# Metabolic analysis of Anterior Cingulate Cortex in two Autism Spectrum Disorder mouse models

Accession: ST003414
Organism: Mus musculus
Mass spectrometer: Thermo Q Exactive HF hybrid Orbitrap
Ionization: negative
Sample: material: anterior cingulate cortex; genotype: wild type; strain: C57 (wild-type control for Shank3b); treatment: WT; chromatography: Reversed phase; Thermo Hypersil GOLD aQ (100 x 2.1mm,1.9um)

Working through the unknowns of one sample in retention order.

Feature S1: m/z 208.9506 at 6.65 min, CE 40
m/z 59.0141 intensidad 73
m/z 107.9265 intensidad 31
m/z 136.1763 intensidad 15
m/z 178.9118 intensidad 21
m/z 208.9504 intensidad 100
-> Reads as inorganic or metal-containing ion. This scan alone may not settle the call.

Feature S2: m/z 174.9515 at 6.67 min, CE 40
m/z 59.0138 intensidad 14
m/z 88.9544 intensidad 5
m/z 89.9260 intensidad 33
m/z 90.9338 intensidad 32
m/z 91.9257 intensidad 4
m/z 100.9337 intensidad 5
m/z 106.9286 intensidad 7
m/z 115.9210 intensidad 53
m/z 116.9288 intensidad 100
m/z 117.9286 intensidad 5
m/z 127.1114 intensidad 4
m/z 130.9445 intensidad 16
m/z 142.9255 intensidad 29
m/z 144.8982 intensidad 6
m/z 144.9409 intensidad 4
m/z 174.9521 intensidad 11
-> Reads as inorganic or metal-containing ion. The spectrum may be mixed.

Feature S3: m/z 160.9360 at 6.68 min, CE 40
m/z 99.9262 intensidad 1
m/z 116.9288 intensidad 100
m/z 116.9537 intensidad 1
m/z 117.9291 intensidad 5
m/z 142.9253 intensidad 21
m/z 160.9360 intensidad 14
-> Reads as inorganic or metal-containing ion.

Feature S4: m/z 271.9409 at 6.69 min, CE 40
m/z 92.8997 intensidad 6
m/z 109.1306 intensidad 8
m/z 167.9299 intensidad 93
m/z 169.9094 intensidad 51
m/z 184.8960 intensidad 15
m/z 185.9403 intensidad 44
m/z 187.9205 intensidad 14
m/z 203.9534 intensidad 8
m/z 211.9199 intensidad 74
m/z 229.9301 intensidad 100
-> Reads as inorganic or metal-containing ion.

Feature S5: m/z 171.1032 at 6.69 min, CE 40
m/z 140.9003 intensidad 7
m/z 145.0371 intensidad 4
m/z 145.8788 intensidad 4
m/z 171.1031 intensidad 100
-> Best ion formula, uncertain: C9H15O3-.

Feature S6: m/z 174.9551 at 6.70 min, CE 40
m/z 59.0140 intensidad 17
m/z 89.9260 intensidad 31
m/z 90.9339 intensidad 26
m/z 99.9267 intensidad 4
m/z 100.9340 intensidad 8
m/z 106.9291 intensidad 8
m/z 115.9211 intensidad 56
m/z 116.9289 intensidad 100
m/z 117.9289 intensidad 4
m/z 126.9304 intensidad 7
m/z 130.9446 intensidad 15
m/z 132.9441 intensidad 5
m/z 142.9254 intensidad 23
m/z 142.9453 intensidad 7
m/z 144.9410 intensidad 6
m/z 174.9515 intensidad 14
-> Reads as inorganic or metal-containing ion. The spectrum may be mixed.

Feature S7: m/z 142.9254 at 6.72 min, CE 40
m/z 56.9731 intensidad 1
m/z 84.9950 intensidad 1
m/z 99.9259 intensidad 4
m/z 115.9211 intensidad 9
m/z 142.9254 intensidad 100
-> Reads as inorganic or metal-containing ion.

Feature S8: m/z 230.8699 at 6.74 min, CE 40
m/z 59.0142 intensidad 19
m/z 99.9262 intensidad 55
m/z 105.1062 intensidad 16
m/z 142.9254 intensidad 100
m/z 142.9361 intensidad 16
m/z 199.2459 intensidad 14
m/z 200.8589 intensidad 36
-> Reads as inorganic or metal-containing ion.
